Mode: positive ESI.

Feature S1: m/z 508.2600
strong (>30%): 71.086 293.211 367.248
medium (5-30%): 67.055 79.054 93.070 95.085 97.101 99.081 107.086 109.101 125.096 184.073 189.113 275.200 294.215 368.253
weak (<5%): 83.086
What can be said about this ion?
Low-mass fragments fit 125.096 C8H13O+, 109.101 C8H13+, 107.086 C8H11+, 99.081 C6H11O+, 97.101 C7H13+, 95.085 C7H11+, 93.070 C7H9+, 79.054 C6H7+, 71.086 C5H11+, 67.055 C5H7+. Retention time: 279 s.

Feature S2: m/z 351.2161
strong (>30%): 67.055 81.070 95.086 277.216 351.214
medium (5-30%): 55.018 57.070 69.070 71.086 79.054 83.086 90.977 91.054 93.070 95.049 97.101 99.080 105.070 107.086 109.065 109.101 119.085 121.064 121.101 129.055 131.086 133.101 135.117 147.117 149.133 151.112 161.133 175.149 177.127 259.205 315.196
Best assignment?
Neutral losses: 2 H2O to 315.196, C2H2O3 to 277.216. Tentative formulas, best first: C20H31O5+, score 0.85. If C20H31O5+: main product ions: 315.196 C20H27O3+, 277.216 C18H29O2+, 259.205 C18H27O+, 177.127 C12H17O+, 175.149 C13H19+, 161.133 C12H17+, 151.112 C10H15O+, 149.133 C11H17+, 147.117 C11H15+, 135.117 C10H15+, 133.101 C10H13+, 131.086 C10H11+, 129.055 C6H9O3+, 121.101 C9H13+, 121.064 C8H9O+, 119.085 C9H11+, 109.101 C8H13+, 109.065 C7H9O+, 107.086 C8H11+, 105.070 C8H9+, 99.080 C6H11O+, 97.101 C7H13+, 95.086 C7H11+, 95.049 C6H7O+, 93.070 C7H9+, 91.054 C7H7+, 83.086 C6H11+, 81.070 C6H9+, 79.054 C6H7+, 71.086 C5H11+, 69.070 C5H9+, 67.055 C5H7+, 57.070 C4H9+, 55.018 C3H3O+. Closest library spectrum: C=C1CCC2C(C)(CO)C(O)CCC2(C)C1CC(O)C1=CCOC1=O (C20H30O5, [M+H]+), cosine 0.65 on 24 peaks; too weak to name it. Retention time: 274 s.

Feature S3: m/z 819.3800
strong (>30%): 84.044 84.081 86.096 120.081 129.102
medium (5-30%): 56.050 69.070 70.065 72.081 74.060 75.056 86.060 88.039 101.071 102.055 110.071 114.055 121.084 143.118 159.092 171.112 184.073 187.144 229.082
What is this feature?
Low-mass fragments fit 171.112 C8H15N2O2+, 159.092 C10H11N2+, 143.118 C7H15N2O+, 129.102 C6H13N2O+, 120.081 C8H10N+, 114.055 C5H8NO2+, 110.071 C5H8N3+, 102.055 C4H8NO2+, 101.071 C4H9N2O+, 88.039 C3H6NO2+, 86.096 C5H12N+, 86.060 C4H8NO+, 84.081 C5H10N+, 84.044 C4H6NO+, 75.056 C2H7N2O+, 74.060 C3H8NO+, 72.081 C4H10N+, 70.065 C4H8N+, 69.070 C5H9+, 56.050 C3H6N+. Often a marker: 120.081 (phenylalanine immonium), 110.071 (histidine immonium), 84.081 (lysine or pipecolate immonium); isomers are possible. Retention time: 275 s.

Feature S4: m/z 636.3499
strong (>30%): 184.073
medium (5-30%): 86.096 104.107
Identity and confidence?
Ion formula probably C30H55NO11P+. Likely class: Glycerophospholipids. Confidence 0.74. Retention time: 282 s.
Annotated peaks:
- 86.096 = C5H12N+
- 104.107 = C5H14NO+
- 184.073 = C5H15NO4P+

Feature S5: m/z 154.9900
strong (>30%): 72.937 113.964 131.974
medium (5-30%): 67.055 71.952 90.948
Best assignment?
Reads as inorganic or metal-containing ion. Confidence 0.80. Retention time: 282 s.

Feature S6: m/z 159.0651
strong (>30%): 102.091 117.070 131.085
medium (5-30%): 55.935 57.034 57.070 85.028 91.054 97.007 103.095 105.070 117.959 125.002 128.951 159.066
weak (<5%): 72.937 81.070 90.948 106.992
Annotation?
Ion formula probably C7H11O4+. A better scan would help confirm this. Retention time: 281 s.

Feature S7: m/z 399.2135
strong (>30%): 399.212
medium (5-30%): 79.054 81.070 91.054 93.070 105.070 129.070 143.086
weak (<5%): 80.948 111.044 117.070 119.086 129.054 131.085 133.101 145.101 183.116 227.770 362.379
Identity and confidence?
Ion formula probably C22H32NaO5+. Confidence 0.77. Retention time: 276 s.
Annotated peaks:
- 79.054 = C6H7+
- 81.070 = C6H9+
- 91.054 = C7H7+
- 93.070 = C7H9+
- 105.070 = C8H9+
- 111.044 = C6H7O2+
- 117.070 = C9H9+
- 119.086 = C9H11+
- 129.054 = C6H9O3+
- 129.070 = C10H9+
- 131.085 = C10H11+
- 133.101 = C10H13+
- 143.086 = C11H11+
- 145.101 = C11H13+
- 183.116 = C14H15+
- 399.212 = precursor

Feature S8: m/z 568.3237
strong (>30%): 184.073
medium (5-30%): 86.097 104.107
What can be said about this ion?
A weak lead: PC 18:1;O2, C26H50NO10P, [M+H]+. Confidence 0.89. Retention time: 277 s.
Annotated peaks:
- 86.097 = C5H12N+
- 104.107 = C5H14NO+
- 184.073 = C5H15NO4P+

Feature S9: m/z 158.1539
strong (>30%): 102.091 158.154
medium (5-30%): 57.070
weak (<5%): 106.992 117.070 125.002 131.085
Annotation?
Likely formula C9H19NO ([M+H]+, ion C9H20NO+). A better scan would help confirm this. Confidence 0.87. Retention time: 275 s.
Annotated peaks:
- 57.070 = C4H9+
- 102.091 = C5H12NO+
- 158.154 = precursor

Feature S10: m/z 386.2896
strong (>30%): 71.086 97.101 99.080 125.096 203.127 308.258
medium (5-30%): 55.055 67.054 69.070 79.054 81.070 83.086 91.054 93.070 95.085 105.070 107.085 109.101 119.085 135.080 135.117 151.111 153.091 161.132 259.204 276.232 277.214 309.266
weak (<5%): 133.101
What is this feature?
Tentative formulas, best first: C21H40NO5+, score 0.87. If C21H40NO5+: fragments: 308.258 C19H34NO2+, 276.232 C18H30NO+, 203.127 C10H19O4+, 161.132 C12H17+, 153.091 C9H13O2+, 151.111 C10H15O+, 135.117 C10H15+, 135.080 C9H11O+, 133.101 C10H13+, 125.096 C8H13O+, 119.085 C9H11+, 109.101 C8H13+, 107.085 C8H11+, 105.070 C8H9+, 99.080 C6H11O+, 97.101 C7H13+, 95.085 C7H11+, 93.070 C7H9+, 91.054 C7H7+, 83.086 C6H11+, 81.070 C6H9+, 79.054 C6H7+, 71.086 C5H11+, 69.070 C5H9+, 67.054 C5H7+, 55.055 C4H7+. Retention time: 280 s.

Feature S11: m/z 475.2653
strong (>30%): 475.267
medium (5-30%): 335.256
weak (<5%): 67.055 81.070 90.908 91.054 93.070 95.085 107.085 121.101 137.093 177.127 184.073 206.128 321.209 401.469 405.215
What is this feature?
Low-mass fragments fit 121.101 C9H13+, 107.085 C8H11+, 95.085 C7H11+, 93.070 C7H9+, 91.054 C7H7+, 81.070 C6H9+, 67.055 C5H7+. Tentative formulas, best first: C25H40NaO7+, score 0.43. Retention time: 279 s.

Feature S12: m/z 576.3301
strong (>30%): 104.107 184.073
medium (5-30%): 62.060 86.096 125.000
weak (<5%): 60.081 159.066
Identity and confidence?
Likely formula C28H50NO9P ([M+H]+, ion C28H51NO9P+). Likely class: Glycerophospholipids. Confidence 0.97. Retention time: 282 s.
Annotated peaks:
- 60.081 = C3H10N+
- 62.060 = C2H8NO+
- 86.096 = C5H12N+
- 104.107 = C5H14NO+
- 125.000 = C2H6O4P+
- 159.066 = C7H11O4+
- 184.073 = C5H15NO4P+

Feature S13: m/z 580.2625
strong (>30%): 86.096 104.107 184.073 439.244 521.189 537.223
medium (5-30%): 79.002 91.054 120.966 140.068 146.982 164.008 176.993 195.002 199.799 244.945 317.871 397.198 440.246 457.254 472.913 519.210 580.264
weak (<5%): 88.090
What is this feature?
Neutral losses: C3H9N to 521.189, C2H8NO4P to 439.244. Low-mass fragments fit 104.107 C5H14NO+, 91.054 C7H7+, 86.096 C5H12N+. Often a marker: 104.107 (choline); isomers are possible. Retention time: 282 s.

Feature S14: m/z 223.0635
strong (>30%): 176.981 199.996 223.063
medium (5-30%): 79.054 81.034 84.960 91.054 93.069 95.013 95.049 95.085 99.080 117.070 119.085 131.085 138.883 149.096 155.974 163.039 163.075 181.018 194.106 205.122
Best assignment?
Neutral losses: C3H6 to 181.018. Low-mass fragments fit 131.085 C10H11+, 119.085 C9H11+, 117.070 C9H9+, 95.085 C7H11+, 95.049 C6H7O+, 93.069 C7H9+, 91.054 C7H7+, 81.034 C5H5O+, 79.054 C6H7+. Often a marker: 91.054 (benzyl or tropylium); isomers are possible. Retention time: 282 s.

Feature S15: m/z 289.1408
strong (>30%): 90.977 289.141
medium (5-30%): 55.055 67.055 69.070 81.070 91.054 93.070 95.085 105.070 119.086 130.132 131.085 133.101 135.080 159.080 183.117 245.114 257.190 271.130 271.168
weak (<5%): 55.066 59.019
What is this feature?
Ion formula probably C15H22NaO4+. Confidence 0.76. Retention time: 273 s.
Annotated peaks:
- 55.055 = C4H7+
- 67.055 = C5H7+
- 69.070 = C5H9+
- 81.070 = C6H9+
- 91.054 = C7H7+
- 93.070 = C7H9+
- 95.085 = C7H11+
- 105.070 = C8H9+
- 119.086 = C9H11+
- 131.085 = C10H11+
- 133.101 = C10H13+
- 135.080 = C9H11O+
- 159.080 = C11H11O+
- 183.117 = C14H15+
- 245.114 = C13H18NaO3+
- 271.130 = C15H20NaO3+
- 289.141 = precursor

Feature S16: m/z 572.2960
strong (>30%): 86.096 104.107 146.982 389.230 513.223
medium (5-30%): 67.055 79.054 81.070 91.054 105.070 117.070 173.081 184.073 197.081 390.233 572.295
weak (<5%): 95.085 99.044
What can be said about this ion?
Likely formula C26H48NO9P ([M+Na]+, ion C26H48NNaO9P+). Another ion of the same compound would help confirm this. Confidence 0.71. Retention time: 281 s.
Annotated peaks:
- 67.055 = C5H7+
- 79.054 = C6H7+
- 81.070 = C6H9+
- 86.096 = C5H12N+
- 91.054 = C7H7+
- 95.085 = C7H11+
- 99.044 = C5H7O2+
- 104.107 = C5H14NO+
- 105.070 = C8H9+
- 117.070 = C9H9+
- 146.982 = C2H5NaO4P+
- 173.081 = C8H13O4+
- 197.081 = C10H13O4+
- 513.223 = C23H39NaO9P+
- 572.295 = precursor

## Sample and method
Organism or sample type: Mus musculus
MS platform: Q Exactive
Preparation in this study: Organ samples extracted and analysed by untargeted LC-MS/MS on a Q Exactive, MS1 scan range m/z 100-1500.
Run details: material: heart; sex: female
Data set: ABX 3D Mouse Plates 22-28
